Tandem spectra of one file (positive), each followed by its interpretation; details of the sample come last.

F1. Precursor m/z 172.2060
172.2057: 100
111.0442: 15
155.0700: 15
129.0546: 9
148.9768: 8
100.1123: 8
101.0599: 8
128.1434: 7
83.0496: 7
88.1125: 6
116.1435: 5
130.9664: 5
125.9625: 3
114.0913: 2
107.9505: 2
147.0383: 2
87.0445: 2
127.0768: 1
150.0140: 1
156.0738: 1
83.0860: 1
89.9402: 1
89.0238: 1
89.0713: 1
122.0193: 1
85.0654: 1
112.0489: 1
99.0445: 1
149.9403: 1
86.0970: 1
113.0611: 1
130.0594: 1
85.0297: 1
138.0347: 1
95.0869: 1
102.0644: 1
Best ion formula, uncertain: C11H26N+. A better scan would help confirm this. RT = 2.3 min

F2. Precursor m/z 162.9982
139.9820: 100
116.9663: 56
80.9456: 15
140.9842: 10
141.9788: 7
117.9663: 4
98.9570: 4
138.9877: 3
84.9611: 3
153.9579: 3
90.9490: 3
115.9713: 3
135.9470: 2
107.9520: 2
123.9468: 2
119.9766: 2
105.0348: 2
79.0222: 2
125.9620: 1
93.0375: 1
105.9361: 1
Likely inorganic or metal-containing ion. Confidence 0.80. RT = 1.9 min

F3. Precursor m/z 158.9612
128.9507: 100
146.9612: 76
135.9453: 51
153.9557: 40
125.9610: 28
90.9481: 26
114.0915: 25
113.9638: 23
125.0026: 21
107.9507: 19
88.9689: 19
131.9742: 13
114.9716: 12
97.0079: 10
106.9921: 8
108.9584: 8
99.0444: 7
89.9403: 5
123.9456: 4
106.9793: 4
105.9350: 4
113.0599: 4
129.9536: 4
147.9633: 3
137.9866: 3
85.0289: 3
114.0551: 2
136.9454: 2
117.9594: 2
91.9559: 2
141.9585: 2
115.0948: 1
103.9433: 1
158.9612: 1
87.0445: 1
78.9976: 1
Likely inorganic or metal-containing ion. Confidence 0.80. RT = 1.6 min

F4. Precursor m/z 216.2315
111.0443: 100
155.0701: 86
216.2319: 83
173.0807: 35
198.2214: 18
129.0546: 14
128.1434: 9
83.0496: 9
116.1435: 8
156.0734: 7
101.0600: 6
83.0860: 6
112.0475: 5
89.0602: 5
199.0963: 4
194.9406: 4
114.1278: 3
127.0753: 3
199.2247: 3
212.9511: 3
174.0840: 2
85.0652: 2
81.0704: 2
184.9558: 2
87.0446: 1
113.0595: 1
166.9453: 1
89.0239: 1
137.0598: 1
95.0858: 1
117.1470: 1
Neutral losses: H2O to 198.2214. Small ions: 128.1434 C8H18N+, 116.1435 C7H18N+. RT = 2.7 min

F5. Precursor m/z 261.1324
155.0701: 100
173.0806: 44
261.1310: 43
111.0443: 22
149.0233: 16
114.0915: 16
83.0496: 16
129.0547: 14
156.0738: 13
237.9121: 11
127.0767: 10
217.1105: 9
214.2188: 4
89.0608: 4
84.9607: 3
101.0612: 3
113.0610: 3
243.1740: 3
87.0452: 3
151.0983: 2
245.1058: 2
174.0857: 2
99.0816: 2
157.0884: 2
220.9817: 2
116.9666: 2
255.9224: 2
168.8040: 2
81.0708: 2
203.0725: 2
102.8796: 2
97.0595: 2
Likely magnesium adduct ion: MgC12H19N3O2+. Confidence 0.65. RT = 1.8 min

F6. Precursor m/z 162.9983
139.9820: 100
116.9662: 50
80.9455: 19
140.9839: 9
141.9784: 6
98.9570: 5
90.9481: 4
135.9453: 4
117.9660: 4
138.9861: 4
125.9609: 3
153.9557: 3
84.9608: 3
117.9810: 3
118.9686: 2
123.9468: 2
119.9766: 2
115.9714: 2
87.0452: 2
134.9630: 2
Likely inorganic or metal-containing ion. Confidence 0.80. RT = 1.5 min

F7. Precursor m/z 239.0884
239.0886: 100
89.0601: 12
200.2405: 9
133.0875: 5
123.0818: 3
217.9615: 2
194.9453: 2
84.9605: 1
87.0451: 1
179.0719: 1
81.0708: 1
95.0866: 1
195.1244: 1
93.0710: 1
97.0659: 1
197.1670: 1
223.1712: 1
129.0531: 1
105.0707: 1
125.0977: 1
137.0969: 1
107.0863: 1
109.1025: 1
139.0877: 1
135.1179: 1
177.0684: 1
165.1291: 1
The ion is C10H16NaO5+. This ion alone may not settle the call. RT = 2.3 min

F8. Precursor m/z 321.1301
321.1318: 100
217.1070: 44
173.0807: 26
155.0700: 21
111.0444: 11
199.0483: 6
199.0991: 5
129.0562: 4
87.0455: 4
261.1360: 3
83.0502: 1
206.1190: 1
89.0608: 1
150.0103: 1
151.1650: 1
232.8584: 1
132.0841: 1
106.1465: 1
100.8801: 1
Small ions: 111.0444 C6H7O2+. RT = 2.3 min

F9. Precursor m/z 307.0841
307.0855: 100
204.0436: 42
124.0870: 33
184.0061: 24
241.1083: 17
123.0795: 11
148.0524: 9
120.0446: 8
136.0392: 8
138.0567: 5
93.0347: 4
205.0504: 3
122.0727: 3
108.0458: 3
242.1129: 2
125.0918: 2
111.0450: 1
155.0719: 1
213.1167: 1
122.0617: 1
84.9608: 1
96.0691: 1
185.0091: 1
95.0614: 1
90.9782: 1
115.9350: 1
Likely Cc1cc(C)nc(NS(=O)(=O)c2ccc(NC=O)cc2)n1 (C13H14N4O3S, [M+H]+). Likely class: Benzene and substituted derivatives. Confidence 0.73. RT = 2.1 min.
Structure candidates for C13H14N4O3S [M+H]+, most likely first: Cc1cc(C)nc(NS(=O)(=O)c2ccc(NC=O)cc2)n1 73%; other 27%
Peak formulas, by exact mass: 120.0446 = C7H6NO+ (*c1ccc(NC=O)cc1); 123.0795 = C6H9N3+•; 124.0870 = C6H10N3+ (*Nc1nc(C)cc(C)n1); 136.0392 = C7H6NO2+; 148.0524 = C9H8O2+•; 184.0061 = C7H6NO3S+ (*S(=O)(=O)c1ccc(NC=O)cc1); 204.0436 = C6H10N3O3S+; 241.1083 = C13H13N4O+; 307.0855 = precursor

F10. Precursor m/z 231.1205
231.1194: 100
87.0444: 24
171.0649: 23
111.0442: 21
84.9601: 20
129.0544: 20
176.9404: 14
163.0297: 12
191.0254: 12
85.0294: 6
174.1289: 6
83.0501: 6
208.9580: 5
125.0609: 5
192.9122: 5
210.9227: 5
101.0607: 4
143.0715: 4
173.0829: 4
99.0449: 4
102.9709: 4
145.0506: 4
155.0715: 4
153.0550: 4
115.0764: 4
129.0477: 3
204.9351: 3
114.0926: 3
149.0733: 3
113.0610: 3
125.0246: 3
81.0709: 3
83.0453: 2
Best ion formula, uncertain: C9H20NaO5+. A better scan would help confirm this. RT = 1.5 min

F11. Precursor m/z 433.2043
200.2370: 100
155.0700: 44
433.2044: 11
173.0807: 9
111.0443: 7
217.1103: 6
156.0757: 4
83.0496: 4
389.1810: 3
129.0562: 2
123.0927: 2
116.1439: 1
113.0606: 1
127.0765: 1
Best ion formula, uncertain: C20H33O10+. Some main peaks are unassigned, so the spectrum may be mixed. RT = 2.4 min

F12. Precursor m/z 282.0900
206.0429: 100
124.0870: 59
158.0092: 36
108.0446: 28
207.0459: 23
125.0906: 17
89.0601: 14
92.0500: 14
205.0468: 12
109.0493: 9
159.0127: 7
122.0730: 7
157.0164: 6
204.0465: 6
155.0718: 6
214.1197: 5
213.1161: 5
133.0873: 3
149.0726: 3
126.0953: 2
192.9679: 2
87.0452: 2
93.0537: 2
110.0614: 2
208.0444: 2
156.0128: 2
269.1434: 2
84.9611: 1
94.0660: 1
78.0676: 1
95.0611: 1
Small ions: 124.0870 C6H10N3+, 108.0446 C6H6NO+, 92.0500 C6H6N+, 89.0601 C4H9O2+. RT = 2.2 min

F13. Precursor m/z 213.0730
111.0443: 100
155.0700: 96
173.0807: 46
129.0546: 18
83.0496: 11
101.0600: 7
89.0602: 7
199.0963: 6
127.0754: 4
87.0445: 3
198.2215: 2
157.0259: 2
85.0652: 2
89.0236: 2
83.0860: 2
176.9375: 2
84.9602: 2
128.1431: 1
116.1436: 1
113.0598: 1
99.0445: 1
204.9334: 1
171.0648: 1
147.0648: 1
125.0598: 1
Best ion formula, uncertain: C8H14NaO5+. Confidence 0.66. RT = 1.4 min.
Structure candidates for C8H14O5 [M+Na]+, most likely first: 6-(2-hydroxyethoxy)-6-oxohexanoic acid, O=C(O)CCCCC(=O)OCCO 25%; 2-hydroxyethyl 3-(2-hydroxyethoxy)-2-methylprop-2-enoate, CC(=COCCO)C(=O)OCCO 4%; other 71%
Peak formulas, by exact mass: 83.0496 = C5H7O+; 89.0602 = C4H9O2+; 101.0600 = C5H9O2+; 111.0443 = C6H7O2+; 129.0546 = C6H9O3+; 155.0700 = C8H11O3+; 173.0807 = C8H13O4+

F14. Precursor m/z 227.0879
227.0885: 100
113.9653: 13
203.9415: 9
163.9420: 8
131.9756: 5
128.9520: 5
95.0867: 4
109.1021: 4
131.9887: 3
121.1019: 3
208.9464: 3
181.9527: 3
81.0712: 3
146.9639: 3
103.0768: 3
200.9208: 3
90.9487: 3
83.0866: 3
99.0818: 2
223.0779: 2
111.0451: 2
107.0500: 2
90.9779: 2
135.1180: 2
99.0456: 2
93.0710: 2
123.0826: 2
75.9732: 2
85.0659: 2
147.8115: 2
Likely inorganic or metal-containing ion. A better scan would help confirm this. Confidence 0.77. RT = 2.0 min

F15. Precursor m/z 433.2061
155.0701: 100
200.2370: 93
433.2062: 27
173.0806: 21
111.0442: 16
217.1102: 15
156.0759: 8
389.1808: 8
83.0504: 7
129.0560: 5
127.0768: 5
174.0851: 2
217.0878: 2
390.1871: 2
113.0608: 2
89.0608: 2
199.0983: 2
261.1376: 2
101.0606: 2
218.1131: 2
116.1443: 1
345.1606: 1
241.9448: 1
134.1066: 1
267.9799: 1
Tentatively Lactone G (AA-DEG), O=C1CCCCC(=O)OCCOCCO1 (C10H16O5, [2M+H]+). This ion alone may not settle the call. Confidence 0.57. RT = 1.9 min.
Peak formulas, by exact mass: 111.0442 = C6H7O2+; 155.0701 = C8H11O3+; 173.0806 = C8H13O4+; 389.1808 = C18H29O9+; 433.2062 = precursor

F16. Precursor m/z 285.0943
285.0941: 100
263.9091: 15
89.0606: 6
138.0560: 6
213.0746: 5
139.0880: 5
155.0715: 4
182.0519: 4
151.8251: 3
The ion is C11H18NaO7+. This ion alone may not settle the call. RT = 1.6 min

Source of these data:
Acquired on: Q Exactive
Preparation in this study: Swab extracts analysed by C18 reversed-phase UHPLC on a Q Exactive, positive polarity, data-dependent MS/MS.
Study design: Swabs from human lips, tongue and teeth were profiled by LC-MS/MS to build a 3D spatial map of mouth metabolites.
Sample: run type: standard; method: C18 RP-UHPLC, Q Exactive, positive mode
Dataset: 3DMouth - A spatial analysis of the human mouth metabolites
Tags: Human, Swab, Mouth, Teeth
